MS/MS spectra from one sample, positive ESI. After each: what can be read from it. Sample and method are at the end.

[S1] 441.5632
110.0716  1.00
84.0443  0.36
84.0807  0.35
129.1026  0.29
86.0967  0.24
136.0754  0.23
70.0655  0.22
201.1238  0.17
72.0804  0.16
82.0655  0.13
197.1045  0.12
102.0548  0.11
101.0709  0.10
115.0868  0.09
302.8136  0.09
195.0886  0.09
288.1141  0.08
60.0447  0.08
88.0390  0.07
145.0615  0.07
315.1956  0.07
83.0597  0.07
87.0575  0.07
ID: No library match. No formula scored well. Fragments with one fitting formula: 129.1026 C6H13N2O+, 115.0868 C5H11N2O+, 110.0716 C5H8N3+, 102.0548 C4H8NO2+, 101.0709 C4H9N2O+, 88.0390 C3H6NO2+, 86.0967 C5H12N+, 84.0807 C5H10N+, 84.0443 C4H6NO+, 82.0655 C5H8N+, 72.0804 C4H10N+, 70.0655 C4H8N+, 60.0447 C2H6NO+. Possible markers: 110.0716 (histidine immonium), 86.0967 (leucine or isoleucine immonium), 84.0807 (lysine or pipecolate immonium). It comes off at 6.2 min. Collision energy 32.

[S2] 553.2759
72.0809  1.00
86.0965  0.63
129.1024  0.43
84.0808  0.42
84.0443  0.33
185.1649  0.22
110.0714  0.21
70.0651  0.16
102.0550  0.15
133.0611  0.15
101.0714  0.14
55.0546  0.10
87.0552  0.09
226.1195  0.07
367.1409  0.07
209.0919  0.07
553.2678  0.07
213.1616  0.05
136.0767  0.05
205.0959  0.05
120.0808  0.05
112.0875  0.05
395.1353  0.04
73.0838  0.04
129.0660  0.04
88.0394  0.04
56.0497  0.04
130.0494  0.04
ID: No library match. No formula scored well. Fragments with one fitting formula: 129.1024 C6H13N2O+, 110.0714 C5H8N3+, 102.0550 C4H8NO2+, 101.0714 C4H9N2O+, 87.0552 C3H7N2O+, 86.0965 C5H12N+, 84.0808 C5H10N+, 84.0443 C4H6NO+, 72.0809 C4H10N+, 70.0651 C4H8N+, 55.0546 C4H7+. Possible markers: 110.0714 (histidine immonium), 86.0965 (leucine or isoleucine immonium), 84.0808 (lysine or pipecolate immonium). The spectrum may be mixed. It comes off at 6.2 min. Collision energy 32.

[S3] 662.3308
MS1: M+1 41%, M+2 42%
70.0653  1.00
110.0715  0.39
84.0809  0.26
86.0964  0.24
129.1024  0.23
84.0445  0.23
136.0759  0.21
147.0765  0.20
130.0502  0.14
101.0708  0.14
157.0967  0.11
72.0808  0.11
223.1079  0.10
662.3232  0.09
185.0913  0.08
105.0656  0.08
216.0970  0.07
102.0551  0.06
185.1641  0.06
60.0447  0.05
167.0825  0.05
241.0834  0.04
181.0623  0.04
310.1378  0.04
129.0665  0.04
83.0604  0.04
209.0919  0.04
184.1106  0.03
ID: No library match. No formula scored well. Fragments with one fitting formula: 147.0765 C5H11N2O3+, 136.0759 C8H10NO+, 130.0502 C5H8NO3+, 129.1024 C6H13N2O+, 110.0715 C5H8N3+, 105.0656 C3H9N2O2+, 102.0551 C4H8NO2+, 101.0708 C4H9N2O+, 86.0964 C5H12N+, 84.0809 C5H10N+, 84.0445 C4H6NO+, 72.0808 C4H10N+, 70.0653 C4H8N+, 60.0447 C2H6NO+. Possible markers: 136.0759 (tyrosine immonium), 110.0715 (histidine immonium), 86.0964 (leucine or isoleucine immonium). It comes off at 6.2 min. Collision energy 32.

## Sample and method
Organism: Homo sapiens
Acquired on: Thermo Q Exactive HF-X Orbitrap
Sample metadata: birth outcome: Live birth; clinical group: low semen quality; material: seminal plasma; chromatography: Reversed phase; Acquity UPLC HSS T3 C18 (100 x 2.1mm, 1.8um); seminal quality: LSQ
Title: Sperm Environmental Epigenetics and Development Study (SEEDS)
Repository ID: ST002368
